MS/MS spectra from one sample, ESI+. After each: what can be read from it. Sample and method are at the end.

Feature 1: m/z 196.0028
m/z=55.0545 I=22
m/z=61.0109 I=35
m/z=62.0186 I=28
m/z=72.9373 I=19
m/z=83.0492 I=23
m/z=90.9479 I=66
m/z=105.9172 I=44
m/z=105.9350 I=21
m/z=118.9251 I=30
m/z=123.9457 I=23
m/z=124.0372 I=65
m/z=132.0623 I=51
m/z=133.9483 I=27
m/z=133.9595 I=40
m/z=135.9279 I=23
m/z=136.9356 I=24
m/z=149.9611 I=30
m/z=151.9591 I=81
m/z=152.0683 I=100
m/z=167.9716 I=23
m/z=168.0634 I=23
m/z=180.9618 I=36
Reads as inorganic or metal-containing ion. Observed at 5.2 min.

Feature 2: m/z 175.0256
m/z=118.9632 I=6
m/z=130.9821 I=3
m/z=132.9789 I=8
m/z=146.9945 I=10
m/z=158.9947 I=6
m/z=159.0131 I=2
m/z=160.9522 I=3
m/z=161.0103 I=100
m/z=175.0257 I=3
Likely calcium adduct ion: CaC3H12O4Na+. Observed at 5.2 min.

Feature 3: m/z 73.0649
m/z=53.0025 I=2
m/z=53.0389 I=3
m/z=55.0546 I=100 ion=C4H7+ loss of H2O
m/z=58.0417 I=4
m/z=73.0649 I=53 ion=precursor
Likely formula C4H8O ([M+H]+, ion C4H9O+). Likely class: Organooxygen compounds. Observed at 5.3 min.
Possible structures for C4H8O [M+H]+ (probability): Butanone, CCC(C)=O (0.47) | 2-methylpropanal, CC(C)C=O (0.11) | other (0.42)

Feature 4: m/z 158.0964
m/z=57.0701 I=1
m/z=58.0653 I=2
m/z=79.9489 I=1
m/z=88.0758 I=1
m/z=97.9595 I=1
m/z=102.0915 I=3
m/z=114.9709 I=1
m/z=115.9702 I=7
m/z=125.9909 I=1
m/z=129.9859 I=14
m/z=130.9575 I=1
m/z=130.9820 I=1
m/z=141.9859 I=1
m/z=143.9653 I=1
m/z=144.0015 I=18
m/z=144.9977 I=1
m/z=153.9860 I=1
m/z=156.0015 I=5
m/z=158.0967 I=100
Unknown. Observed at 5.3 min.

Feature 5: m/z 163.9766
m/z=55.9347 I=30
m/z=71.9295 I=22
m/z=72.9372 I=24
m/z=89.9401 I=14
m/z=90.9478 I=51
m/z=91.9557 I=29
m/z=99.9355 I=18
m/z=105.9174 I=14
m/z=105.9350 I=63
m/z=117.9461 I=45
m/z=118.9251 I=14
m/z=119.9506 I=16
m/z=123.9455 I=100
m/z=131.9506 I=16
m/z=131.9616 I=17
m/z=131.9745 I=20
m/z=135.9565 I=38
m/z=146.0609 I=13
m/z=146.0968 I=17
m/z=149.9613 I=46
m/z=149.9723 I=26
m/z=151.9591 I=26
Reads as inorganic or metal-containing ion. Observed at 5.3 min.

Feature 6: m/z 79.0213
m/z=61.0109 I=22 ion=C2H5S+ loss of H2O
m/z=62.0187 I=5
m/z=62.9901 I=2
m/z=63.9979 I=65
m/z=79.0213 I=100 ion=precursor
[M+H]+ of C2H6OS: Dimethyl sulfoxide, C[S+](C)[O-]. Observed at 5.3 min.
Possible structures for C2H6OS [M+H]+ (probability): Dimethyl sulfoxide, C[S+](C)[O-] (0.90) | other (0.10)

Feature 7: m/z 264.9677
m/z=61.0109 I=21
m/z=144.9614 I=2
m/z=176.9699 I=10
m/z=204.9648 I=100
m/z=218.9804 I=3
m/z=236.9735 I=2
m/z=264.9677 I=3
Reads as inorganic or metal-containing ion. Observed at 5.3 min.

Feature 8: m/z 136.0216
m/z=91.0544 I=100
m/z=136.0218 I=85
Ion formula probably C7H6NS+. Observed at 5.3 min.

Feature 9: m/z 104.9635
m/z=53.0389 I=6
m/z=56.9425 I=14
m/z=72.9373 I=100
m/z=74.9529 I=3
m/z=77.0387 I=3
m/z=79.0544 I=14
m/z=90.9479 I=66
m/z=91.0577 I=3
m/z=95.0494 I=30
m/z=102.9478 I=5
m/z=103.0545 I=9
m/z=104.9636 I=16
Likely iron adduct ion: FeCH5O2+. Observed at 5.4 min.

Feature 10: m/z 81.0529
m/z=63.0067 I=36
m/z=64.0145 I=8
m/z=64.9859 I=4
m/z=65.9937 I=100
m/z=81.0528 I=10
Ion formula probably C5H6N+. What was isolated is the M+1 isotope of that ion. Observed at 5.4 min.

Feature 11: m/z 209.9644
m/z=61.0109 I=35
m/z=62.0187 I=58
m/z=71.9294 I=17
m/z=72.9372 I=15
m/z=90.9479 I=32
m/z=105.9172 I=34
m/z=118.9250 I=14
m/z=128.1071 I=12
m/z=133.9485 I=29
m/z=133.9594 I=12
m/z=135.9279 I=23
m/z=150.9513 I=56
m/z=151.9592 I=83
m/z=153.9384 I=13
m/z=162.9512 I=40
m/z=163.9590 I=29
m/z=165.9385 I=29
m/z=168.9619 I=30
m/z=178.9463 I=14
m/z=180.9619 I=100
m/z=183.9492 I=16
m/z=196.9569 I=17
Reads as inorganic or metal-containing ion. Observed at 5.4 min.

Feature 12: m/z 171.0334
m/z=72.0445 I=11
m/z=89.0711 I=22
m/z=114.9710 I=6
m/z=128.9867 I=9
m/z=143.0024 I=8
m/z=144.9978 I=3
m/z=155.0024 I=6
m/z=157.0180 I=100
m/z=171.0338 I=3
Likely calcium adduct ion: CaC7H10NNa+. Observed at 5.4 min.

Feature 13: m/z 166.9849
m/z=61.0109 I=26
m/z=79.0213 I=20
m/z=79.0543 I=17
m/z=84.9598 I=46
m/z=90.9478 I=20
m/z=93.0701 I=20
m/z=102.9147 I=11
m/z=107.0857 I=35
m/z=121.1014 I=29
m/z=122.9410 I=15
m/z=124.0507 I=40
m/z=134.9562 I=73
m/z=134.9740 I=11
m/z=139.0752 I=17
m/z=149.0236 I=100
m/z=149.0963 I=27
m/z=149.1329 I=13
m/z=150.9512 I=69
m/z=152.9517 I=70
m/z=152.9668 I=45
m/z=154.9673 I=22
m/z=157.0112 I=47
Unassigned. Observed at 5.4 min.

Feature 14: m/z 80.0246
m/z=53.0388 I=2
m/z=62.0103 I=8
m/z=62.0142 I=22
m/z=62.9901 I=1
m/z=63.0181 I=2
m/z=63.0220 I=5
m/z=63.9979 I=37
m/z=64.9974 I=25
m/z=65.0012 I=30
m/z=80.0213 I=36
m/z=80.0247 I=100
Composition C2H7OS+; not identified further. What was isolated is the M+1 isotope of that ion. Observed at 5.4 min.

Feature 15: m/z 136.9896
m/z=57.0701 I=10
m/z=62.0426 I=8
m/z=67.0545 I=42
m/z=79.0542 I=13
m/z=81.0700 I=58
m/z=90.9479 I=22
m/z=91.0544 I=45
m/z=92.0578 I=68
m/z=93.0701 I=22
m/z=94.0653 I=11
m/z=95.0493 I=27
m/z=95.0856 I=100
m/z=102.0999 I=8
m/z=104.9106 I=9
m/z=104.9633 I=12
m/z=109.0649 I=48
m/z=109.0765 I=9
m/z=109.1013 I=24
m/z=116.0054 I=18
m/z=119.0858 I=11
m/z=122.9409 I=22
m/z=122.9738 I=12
Likely iron adduct ion: FeC2H9O3+. This scan alone may not settle the call. Observed at 5.4 min.

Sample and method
MS platform: Q Exactive HF
Setting: river, Luxembourg monitoring
Material: river surface water
Method: LC-HRMS Q Exactive HF, positive mode
Extract: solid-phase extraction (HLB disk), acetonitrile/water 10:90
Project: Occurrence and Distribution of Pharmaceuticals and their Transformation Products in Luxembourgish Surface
